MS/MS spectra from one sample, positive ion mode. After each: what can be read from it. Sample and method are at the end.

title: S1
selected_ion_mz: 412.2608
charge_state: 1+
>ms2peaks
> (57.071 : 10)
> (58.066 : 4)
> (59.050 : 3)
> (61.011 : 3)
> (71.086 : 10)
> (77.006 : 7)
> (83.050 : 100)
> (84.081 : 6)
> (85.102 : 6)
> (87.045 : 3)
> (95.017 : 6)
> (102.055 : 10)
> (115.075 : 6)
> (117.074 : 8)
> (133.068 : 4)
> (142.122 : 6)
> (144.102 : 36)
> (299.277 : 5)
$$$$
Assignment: Reads as multiply charged ion. Another ion of the same compound would help confirm this. (p = 0.90). Eluted at 778 s. Collision energy 30.

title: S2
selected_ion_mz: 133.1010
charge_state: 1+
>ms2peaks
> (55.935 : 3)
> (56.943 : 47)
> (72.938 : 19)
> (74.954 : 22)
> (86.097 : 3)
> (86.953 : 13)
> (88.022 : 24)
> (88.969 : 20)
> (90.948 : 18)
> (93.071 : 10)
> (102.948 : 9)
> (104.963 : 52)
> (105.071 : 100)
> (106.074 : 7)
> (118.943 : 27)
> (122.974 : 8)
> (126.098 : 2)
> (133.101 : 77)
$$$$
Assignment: Reads as inorganic or metal-containing ion. (p = 0.80). Eluted at 774 s. Collision energy 30.

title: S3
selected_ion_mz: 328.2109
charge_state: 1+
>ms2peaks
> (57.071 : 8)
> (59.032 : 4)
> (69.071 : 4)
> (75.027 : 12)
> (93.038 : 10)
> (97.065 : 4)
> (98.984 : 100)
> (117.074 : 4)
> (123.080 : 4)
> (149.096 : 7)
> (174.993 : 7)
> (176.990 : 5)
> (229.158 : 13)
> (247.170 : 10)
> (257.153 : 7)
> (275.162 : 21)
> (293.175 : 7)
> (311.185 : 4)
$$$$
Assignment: Tentative composition C17H30NO5+. The call may need more than this one scan. Some main peaks are unassigned, so the spectrum may be mixed. The spectrum may be mixed. Eluted at 777 s. Collision energy 30.

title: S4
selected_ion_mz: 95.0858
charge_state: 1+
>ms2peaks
> (55.055 : 24) <C4H7+ (C3H4 lost)>
> (67.055 : 88) <C5H7+ (C2H4 lost)>
> (72.048 : 9)
> (76.917 : 7)
> (93.071 : 11)
> (95.086 : 100) <C7H11+ (precursor)>
$$$$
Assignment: Tentative composition C7H11+. (p = 0.89). Eluted at 774 s. Collision energy 30.

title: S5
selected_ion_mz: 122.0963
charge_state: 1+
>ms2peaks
> (63.041 : 1)
> (79.055 : 1) <C6H7+ (C2H5N lost)>
> (80.050 : 1) <C5H6N+ (C3H6 lost)>
> (81.071 : 1) <C6H9+ (C2H3N lost)>
> (90.904 : 4)
> (93.071 : 1) <C7H9+ (CH3N lost)>
> (94.066 : 1) <C6H8N+ (C2H4 lost)>
> (95.050 : 1)
> (107.073 : 1) <C7H9N+•>
> (117.014 : 1)
> (122.097 : 100) <C8H12N+ (precursor)>
$$$$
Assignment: The ion is C8H12N+. (p = 0.95). Eluted at 774 s. Collision energy 30.

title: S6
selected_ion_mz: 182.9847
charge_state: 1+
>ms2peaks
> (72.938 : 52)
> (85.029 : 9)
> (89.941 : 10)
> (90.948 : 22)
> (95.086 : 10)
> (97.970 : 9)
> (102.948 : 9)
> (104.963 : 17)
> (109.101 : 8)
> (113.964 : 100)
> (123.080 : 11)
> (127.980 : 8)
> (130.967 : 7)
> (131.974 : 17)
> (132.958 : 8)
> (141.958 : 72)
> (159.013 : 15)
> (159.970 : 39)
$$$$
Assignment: Reads as inorganic or metal-containing ion. (p = 0.80). Eluted at 775 s. Collision energy 30.

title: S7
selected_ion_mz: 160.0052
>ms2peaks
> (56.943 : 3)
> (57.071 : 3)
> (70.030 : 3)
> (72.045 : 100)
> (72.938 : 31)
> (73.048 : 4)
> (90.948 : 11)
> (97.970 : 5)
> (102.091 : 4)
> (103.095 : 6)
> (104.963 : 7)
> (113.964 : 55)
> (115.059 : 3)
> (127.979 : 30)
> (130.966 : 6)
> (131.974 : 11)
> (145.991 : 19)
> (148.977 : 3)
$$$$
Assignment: Reads as inorganic or metal-containing ion. (p = 0.80). Eluted at 775 s. Collision energy 30.

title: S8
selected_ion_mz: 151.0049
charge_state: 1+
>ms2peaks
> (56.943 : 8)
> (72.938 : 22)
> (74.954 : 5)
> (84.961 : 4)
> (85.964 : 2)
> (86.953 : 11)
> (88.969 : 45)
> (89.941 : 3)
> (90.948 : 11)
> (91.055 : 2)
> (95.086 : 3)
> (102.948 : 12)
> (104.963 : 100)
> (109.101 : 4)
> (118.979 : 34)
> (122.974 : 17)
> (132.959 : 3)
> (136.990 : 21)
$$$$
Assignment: Reads as inorganic or metal-containing ion. (p = 0.80). Eluted at 774 s. Collision energy 30.

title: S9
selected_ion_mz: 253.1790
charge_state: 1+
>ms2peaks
> (57.071 : 100) <C4H9+>
> (71.086 : 76) <C5H11+>
> (73.040 : 12)
> (81.071 : 13) <C6H9+>
> (85.102 : 44) <C6H13+>
> (95.086 : 15) <C7H11+>
> (98.984 : 43)
> (107.086 : 10) <C8H11+>
> (109.101 : 12) <C8H13+>
> (119.085 : 10) <C9H11+>
> (123.117 : 11) <C9H15+>
> (133.101 : 9) <C10H13+>
> (141.055 : 29) <C7H9O3+>
> (179.106 : 16)
> (197.117 : 74) <C11H17O3+ (C4H8 lost)>
> (217.121 : 9)
> (235.135 : 21)
> (253.176 : 21)
$$$$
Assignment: C15H25O3+; most likely C15H24O3 as [M+H]+. No structure assigned. (p = 0.77). Eluted at 774 s. Collision energy 30.

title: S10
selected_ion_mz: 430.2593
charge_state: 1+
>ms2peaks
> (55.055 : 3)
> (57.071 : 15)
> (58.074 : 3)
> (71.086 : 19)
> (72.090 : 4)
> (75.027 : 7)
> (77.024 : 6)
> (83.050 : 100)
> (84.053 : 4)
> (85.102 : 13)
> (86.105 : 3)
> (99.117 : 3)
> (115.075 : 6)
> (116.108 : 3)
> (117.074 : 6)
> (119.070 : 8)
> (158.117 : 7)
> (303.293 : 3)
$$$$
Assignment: Reads as multiply charged ion. Another ion of the same compound would help confirm this. (p = 0.90) The spectrum may be mixed. Eluted at 780 s. Collision energy 30.

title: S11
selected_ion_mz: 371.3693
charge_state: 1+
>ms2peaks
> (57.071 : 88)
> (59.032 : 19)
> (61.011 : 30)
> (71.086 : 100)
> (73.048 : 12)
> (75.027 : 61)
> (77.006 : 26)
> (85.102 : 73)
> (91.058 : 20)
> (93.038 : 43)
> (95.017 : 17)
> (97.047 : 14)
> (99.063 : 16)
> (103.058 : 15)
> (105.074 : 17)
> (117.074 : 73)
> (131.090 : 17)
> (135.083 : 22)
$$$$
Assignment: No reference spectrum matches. No formula scored well. Fragments with one fitting formula: 85.102 C6H13+, 71.086 C5H11+. Eluted at 776 s. Collision energy 30.

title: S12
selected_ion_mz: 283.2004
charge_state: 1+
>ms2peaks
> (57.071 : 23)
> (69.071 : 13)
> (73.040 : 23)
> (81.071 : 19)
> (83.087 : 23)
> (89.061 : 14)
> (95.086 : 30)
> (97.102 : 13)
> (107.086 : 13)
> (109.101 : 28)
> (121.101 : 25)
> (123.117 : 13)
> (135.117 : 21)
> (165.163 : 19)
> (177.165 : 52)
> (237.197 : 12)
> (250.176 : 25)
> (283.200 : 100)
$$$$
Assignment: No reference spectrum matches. Ranked ion formulas (unconfirmed): C15H27N2O3+ 0.73. Top candidate: [M+H]+ of C15H26N2O3. If C15H27N2O3+: fragment formulas: 237.197 C14H25N2O+, 177.165 C13H21+, 135.117 C10H15+, 123.117 C9H15+, 121.101 C9H13+, 109.101 C8H13+, 107.086 C8H11+, 97.102 C7H13+, 95.086 C7H11+, 83.087 C6H11+, 81.071 C6H9+, 73.040 C2H5N2O+, 69.071 C5H9+, 57.071 C4H9+. Precursor loses CH2O2 to 237.197. Eluted at 779 s. Collision energy 30.

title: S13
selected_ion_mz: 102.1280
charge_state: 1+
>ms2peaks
> (57.071 : 1) <C4H9+ (C2H7N lost)>
> (58.066 : 5) <C3H8N+ (C3H8 lost)>
> (72.082 : 2) <C4H10N+ (C2H6 lost)>
> (74.097 : 14) <C4H12N+ (C2H4 lost)>
> (87.068 : 1)
> (102.129 : 100) <C6H16N+ (precursor)>
$$$$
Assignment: [M+H]+ of C6H15N, probably Triethylamine, CCN(CC)CC. Class: Organonitrogen compounds. (p = 0.77). Eluted at 775 s. Collision energy 30.
Possible structures for C6H15N [M+H]+ (probability): 77% Triethylamine, CCN(CC)CC | 23% something else

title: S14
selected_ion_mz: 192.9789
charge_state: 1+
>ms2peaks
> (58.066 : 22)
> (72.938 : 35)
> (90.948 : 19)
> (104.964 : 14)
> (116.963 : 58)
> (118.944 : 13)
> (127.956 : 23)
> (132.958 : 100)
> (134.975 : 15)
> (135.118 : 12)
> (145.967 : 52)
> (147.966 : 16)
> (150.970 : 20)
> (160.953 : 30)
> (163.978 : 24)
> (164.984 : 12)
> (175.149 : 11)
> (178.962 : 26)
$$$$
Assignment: Reads as inorganic or metal-containing ion. (p = 0.80). Eluted at 773 s. Collision energy 30.

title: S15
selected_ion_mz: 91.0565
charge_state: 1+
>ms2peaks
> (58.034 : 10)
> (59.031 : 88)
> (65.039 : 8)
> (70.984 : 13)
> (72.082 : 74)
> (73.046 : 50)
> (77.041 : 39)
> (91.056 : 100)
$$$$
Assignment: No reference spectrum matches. No formula scored well. Precursor loses H2O to 73.046, CH4O to 59.031. Eluted at 772 s. Collision energy 30.

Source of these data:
Organism or sample type: Homo sapiens
Mass spectrometer: Agilent 6545 QTOF
Run details: strain: MDA-MB-231; genotype: KDM2B knockdown (shKDM2B); material: breast cancer cells; extract: 80% methanol; chromatography: Reversed phase; Agilent InfityLab Poroshell 120 SB-C18 (100 x 2.1mm, 2.7um)
Project: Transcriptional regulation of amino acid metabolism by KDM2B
